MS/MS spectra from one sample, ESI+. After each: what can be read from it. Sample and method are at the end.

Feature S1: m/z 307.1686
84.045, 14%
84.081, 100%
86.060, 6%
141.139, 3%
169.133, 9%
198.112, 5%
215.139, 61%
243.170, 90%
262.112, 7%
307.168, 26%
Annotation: Ranked ion formulas (unconfirmed): C13H27N2O4S+, score 0.82. Top candidate: [M+H]+ of C13H26N2O4S. If C13H27N2O4S+: fragment formulas: 262.112 C11H20NO4S+, 243.170 C12H23N2O3+, 215.139 C10H19N2O3+, 198.112 C10H16NO3+, 169.133 C9H17N2O+, 86.060 C4H8NO+, 84.081 C5H10N+, 84.045 C4H6NO+. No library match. RT = 1.0 min

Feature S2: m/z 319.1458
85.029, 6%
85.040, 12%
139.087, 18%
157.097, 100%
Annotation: Small ions: 157.097 C7H13N2O2+, 139.087 C7H11N2O+, 85.040 C3H5N2O+, 85.029 C4H5O2+. No formula scored well. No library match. RT = 0.6 min

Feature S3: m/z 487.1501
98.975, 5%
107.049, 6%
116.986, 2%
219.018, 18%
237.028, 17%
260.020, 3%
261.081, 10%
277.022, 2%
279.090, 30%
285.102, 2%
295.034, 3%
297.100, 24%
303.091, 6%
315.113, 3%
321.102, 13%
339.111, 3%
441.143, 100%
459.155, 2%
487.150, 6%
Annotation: Neutral losses: CH2O2 to 441.143. Small ions: 107.049 C7H7O+. Ranked ion formulas (unconfirmed): C19H27N4O9S+, score 0.24. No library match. RT = 1.5 min

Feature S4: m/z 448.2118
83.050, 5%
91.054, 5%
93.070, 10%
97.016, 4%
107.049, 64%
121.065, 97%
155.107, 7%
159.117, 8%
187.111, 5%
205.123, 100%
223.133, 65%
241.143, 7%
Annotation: Ranked ion formulas (unconfirmed): C27H30NO5+, score 0.78. Top candidate: [M+H]+ of C27H29NO5. If C27H30NO5+: assigned ions: 241.143 C13H21O4+, 223.133 C13H19O3+, 205.123 C13H17O2+, 187.111 C13H15O+, 159.117 C12H15+, 155.107 C9H15O2+, 121.065 C8H9O+, 107.049 C7H7O+, 93.070 C7H9+, 91.054 C7H7+. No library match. RT = 1.5 min

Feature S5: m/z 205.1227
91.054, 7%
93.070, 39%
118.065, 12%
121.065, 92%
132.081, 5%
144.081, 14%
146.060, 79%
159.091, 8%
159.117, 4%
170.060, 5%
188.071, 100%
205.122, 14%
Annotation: The ion is C13H17O2+. A better scan would help confirm this. Much of the strong signal is not assigned to this ion. RT = 1.3 min

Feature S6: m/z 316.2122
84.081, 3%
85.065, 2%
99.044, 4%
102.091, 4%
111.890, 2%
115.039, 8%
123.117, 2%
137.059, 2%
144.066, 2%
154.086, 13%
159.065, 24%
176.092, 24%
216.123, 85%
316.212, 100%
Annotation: [M+H]+ of C16H29NO5; best candidate, uncertain: COC(=O)CCC(=O)OCCN1C(C)(C)CC(O)CC1(C)C. RT = 1.4 min.
Possible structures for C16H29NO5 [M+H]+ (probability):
65% COC(=O)CCC(=O)OCCN1C(C)(C)CC(O)CC1(C)C
6% C=C(CC(=O)OC)OOCCN1C(C)(C)CC(O)CC1(C)C
3% COC(=O)CCC(=O)OCCN1C(C)(C)CCC(O)C1(C)C
26% not listed
Fragment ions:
316.212 C16H30NO5+ (precursor)
216.123 C10H18NO4+
176.092 C7H14NO4+
159.065 C7H11O4+
154.086 C8H12NO2+
115.039 C5H7O3+
102.091 C5H12NO+
99.044 C5H7O2+
84.081 C5H10N+

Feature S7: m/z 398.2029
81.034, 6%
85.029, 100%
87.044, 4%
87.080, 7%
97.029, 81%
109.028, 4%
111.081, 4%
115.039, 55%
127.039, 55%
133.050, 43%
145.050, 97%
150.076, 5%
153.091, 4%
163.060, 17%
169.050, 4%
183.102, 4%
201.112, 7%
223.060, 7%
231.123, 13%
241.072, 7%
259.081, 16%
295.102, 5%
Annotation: Tentatively C=C(C)CCOC1OC(COC2OCC(O)C(O)C2O)C(O)C(O)C1O or a related isomer (C16H28O10, [M+NH4]+). RT = 1.8 min.
Possible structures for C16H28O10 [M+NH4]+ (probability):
8% C=C(C)CCOC1OC(COC2OCC(O)C(O)C2O)C(O)C(O)C1O
5% C=C(C)CCOC1OC(COC2OC(CO)C(O)C2O)C(O)C(O)C1O
5% CCC=CCOC1OC(COC2OCC(O)C(O)C2O)C(O)C(O)C1O
82% not listed
Fragment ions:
295.102 C11H19O9+
231.123 C11H19O5+
201.112 C10H17O4+
183.102 C10H15O3+
163.060 C6H11O5+
150.076 C5H12NO4+
145.050 C6H9O4+
133.050 C5H9O4+
127.039 C6H7O3+
115.039 C5H7O3+
111.081 C7H11O+
109.028 C6H5O2+
97.029 C5H5O2+
87.080 C5H11O+
85.029 C4H5O2+
81.034 C5H5O+

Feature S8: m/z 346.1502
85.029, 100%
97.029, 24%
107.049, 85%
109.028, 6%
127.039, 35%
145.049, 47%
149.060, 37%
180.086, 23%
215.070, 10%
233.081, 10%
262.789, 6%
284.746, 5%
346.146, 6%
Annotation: Tentatively O=C(O)CCc1ccc(OC2OC(CO)C(O)C(O)C2O)cc1 or a related isomer (C15H20O8, [M+NH4]+). Likely class: Organooxygen compounds. RT = 1.4 min.
Possible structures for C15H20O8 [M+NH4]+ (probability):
59% O=C(O)CCc1ccc(OC2OC(CO)C(O)C(O)C2O)cc1
11% COC(=O)Cc1ccc(OC2OC(CO)C(O)C(O)C2O)cc1
4% Dihydromelilotoside, O=C(O)CCc1ccccc1OC1OC(CO)C(O)C(O)C1O
26% not listed
Fragment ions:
346.146 C15H24NO8+ (precursor)
233.081 C13H13O4+
215.070 C13H11O3+
149.060 C9H9O2+
145.049 C6H9O4+
127.039 C6H7O3+
109.028 C6H5O2+
107.049 C7H7O+
97.029 C5H5O2+
85.029 C4H5O2+

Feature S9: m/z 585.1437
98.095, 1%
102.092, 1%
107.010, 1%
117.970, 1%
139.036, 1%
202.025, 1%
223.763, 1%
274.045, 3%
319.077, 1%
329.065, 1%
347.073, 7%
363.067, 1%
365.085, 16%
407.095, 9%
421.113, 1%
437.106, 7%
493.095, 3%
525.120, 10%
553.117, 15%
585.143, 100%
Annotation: Ion formula probably C23H30NaO16+. RT = 1.9 min.
Fragment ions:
585.143 C23H30NaO16+ (precursor)
553.117 C22H26NaO15+ (loss of CH4O)
525.120 C21H26NaO14+ (loss of C2H4O2)
493.095 C20H22NaO13+ (loss of C3H8O3)
421.113 C20H21O10+
407.095 C17H20NaO10+
365.085 C15H18NaO9+
347.073 C15H16NaO8+
329.065 C15H14NaO7+
274.045 C12H11NaO6+•
107.010 C4H4NaO2+

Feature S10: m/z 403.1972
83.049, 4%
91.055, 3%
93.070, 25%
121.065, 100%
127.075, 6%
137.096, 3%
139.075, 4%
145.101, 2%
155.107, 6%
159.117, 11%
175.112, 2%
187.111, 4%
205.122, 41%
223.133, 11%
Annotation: Likely formula C19H30O9 ([M+H]+, ion C19H31O9+). RT = 1.3 min.
Fragment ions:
223.133 C13H19O3+
205.122 C13H17O2+
159.117 C12H15+
155.107 C9H15O2+
127.075 C7H11O2+
121.065 C8H9O+
93.070 C7H9+
83.049 C5H7O+

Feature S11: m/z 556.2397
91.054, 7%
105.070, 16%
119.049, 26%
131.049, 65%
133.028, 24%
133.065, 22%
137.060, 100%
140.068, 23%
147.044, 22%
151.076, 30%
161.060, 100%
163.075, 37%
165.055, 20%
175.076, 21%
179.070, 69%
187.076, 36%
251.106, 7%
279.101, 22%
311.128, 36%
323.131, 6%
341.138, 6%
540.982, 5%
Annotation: Tentatively COc1cc(C(OC2OC(CO)C(O)C(O)C2O)C(CO)Oc2ccc(C=CCO)cc2OC)ccc1O or a related isomer (C26H34O12, [M+NH4]+). RT = 2.2 min.
Possible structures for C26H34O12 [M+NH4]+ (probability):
30% Citrusin A, COc1cc(C=CCO)ccc1OC(CO)C(O)c1ccc(OC2OC(CO)C(O)C(O)C2O)c(OC)c1
13% COc1ccc(C(OC2OC(CO)C(O)C(O)C2O)C(CO)Oc2ccc(C=CCO)cc2OC)cc1O
11% COc1cc(C(OC2OC(CO)C(O)C(O)C2O)C(CO)Oc2ccc(C=CCO)cc2OC)ccc1O
7% COc1cc(C(O)C(CO)Oc2ccc(C=CCOC3OC(CO)C(O)C(O)C3O)cc2OC)ccc1O
7% COc1cc(C(O)C(COC2OC(CO)C(O)C(O)C2O)Oc2ccc(C=CCO)cc2OC)ccc1O
32% not listed
Fragment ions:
279.101 C18H15O3+
187.076 C12H11O2+
179.070 C10H11O3+
175.076 C11H11O2+
165.055 C9H9O3+
163.075 C10H11O2+
161.060 C10H9O2+
151.076 C9H11O2+
147.044 C9H7O2+
137.060 C8H9O2+
133.065 C9H9O+
133.028 C8H5O2+
131.049 C9H7O+
119.049 C8H7O+
105.070 C8H9+
91.054 C7H7+

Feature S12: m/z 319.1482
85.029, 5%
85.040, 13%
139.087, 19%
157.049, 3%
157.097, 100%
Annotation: Small ions: 157.097 C7H13N2O2+, 139.087 C7H11N2O+, 85.040 C3H5N2O+. Ranked ion formulas (unconfirmed): C17H23N2O2S+, score 0.32. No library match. RT = 0.6 min

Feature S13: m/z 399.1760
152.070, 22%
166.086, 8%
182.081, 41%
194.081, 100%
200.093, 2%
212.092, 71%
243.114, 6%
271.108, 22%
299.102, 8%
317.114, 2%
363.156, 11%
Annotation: Ion formula probably C18H27N2O8+. RT = 1.6 min.
Fragment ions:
363.156 C18H23N2O6+ (loss of 2 H2O)
299.102 C16H15N2O4+
271.108 C15H15N2O3+
212.092 C10H14NO4+
194.081 C10H12NO3+
182.081 C9H12NO3+
166.086 C9H12NO2+
152.070 C8H10NO2+

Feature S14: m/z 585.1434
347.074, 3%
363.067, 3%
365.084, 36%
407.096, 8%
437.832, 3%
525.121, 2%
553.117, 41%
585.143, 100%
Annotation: Ion formula probably C23H30NaO16+. RT = 2.0 min.
Fragment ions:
585.143 C23H30NaO16+ (precursor)
553.117 C22H26NaO15+ (loss of CH4O)
525.121 C21H26NaO14+ (loss of C2H4O2)
365.084 C15H18NaO9+
347.074 C15H16NaO8+

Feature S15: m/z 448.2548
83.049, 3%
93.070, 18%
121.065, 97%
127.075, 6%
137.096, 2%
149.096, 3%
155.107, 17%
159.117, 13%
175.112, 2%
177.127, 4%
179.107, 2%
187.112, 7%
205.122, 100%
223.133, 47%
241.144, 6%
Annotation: Ion formula probably C21H38NO9+. RT = 1.4 min.
Fragment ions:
241.144 C13H21O4+
223.133 C13H19O3+
205.122 C13H17O2+
187.112 C13H15O+
177.127 C12H17O+
159.117 C12H15+
155.107 C9H15O2+
127.075 C7H11O2+
121.065 C8H9O+
93.070 C7H9+

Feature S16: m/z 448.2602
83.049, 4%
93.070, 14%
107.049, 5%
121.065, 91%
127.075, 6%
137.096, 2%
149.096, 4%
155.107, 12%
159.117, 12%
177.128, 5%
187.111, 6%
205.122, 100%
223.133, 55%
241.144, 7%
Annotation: Small ions: 159.117 C12H15+, 155.107 C9H15O2+, 127.075 C7H11O2+, 121.065 C8H9O+, 107.049 C7H7O+, 93.070 C7H9+. No formula scored well. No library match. RT = 1.5 min

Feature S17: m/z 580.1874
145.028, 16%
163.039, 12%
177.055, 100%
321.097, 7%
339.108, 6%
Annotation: Ion formula probably C23H34NO16+. A better scan would help confirm this. RT = 2.1 min.
Fragment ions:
339.108 C16H19O8+
321.097 C16H17O7+
177.055 C10H9O3+
163.039 C9H7O3+
145.028 C9H5O2+

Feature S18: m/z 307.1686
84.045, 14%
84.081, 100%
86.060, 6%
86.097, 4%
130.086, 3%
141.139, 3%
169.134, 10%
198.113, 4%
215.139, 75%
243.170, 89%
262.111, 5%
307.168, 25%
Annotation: Ranked ion formulas (unconfirmed): C13H27N2O4S+, score 0.84. Top candidate: [M+H]+ of C13H26N2O4S. If C13H27N2O4S+: main product ions: 262.111 C11H20NO4S+, 243.170 C12H23N2O3+, 215.139 C10H19N2O3+, 169.134 C9H17N2O+, 86.060 C4H8NO+, 84.081 C5H10N+, 84.045 C4H6NO+. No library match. RT = 1.2 min

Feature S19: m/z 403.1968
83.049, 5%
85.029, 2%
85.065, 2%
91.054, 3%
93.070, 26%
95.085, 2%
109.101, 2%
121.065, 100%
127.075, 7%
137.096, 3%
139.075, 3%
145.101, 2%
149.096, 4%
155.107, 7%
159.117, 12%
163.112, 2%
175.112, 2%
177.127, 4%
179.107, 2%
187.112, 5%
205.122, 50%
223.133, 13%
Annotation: Likely formula C19H30O9 ([M+H]+, ion C19H31O9+). RT = 1.4 min.
Fragment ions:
223.133 C13H19O3+
205.122 C13H17O2+
187.112 C13H15O+
177.127 C12H17O+
159.117 C12H15+
155.107 C9H15O2+
127.075 C7H11O2+
121.065 C8H9O+
93.070 C7H9+
83.049 C5H7O+

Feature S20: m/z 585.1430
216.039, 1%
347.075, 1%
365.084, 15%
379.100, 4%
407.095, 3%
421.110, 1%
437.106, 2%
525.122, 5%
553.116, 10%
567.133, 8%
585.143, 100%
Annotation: Likely formula C23H30O16 ([M+Na]+, ion C23H30NaO16+). A better scan would help confirm this. RT = 2.2 min.
Fragment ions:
585.143 C23H30NaO16+ (precursor)
567.133 C23H28NaO15+ (loss of H2O)
553.116 C22H26NaO15+ (loss of CH4O)
525.122 C21H26NaO14+ (loss of C2H4O2)
437.106 C18H22NaO11+
407.095 C17H20NaO10+
379.100 C16H20NaO9+
365.084 C15H18NaO9+
347.075 C15H16NaO8+

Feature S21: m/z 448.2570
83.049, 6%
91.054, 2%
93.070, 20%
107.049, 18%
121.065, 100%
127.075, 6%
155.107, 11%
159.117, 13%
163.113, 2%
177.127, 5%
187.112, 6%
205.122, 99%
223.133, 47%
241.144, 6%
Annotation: Ion formula probably C21H38NO9+. RT = 1.5 min.
Fragment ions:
241.144 C13H21O4+
223.133 C13H19O3+
205.122 C13H17O2+
187.112 C13H15O+
177.127 C12H17O+
159.117 C12H15+
155.107 C9H15O2+
127.075 C7H11O2+
121.065 C8H9O+
107.049 C7H7O+
93.070 C7H9+
83.049 C5H7O+

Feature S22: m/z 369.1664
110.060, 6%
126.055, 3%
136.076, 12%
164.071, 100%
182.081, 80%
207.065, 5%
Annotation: Ion formula probably C17H25N2O7+. Another ion of the same compound would help confirm this. RT = 1.7 min.
Fragment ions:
207.065 C11H11O4+
182.081 C9H12NO3+
164.071 C9H10NO2+
136.076 C8H10NO+
110.060 C6H8NO+

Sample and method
Organism or sample type: Cucumis melo
MS platform: Q Exactive
Treatment: Bacillus FZB42
Material: leaf 2
Title: bacterized plants
Repository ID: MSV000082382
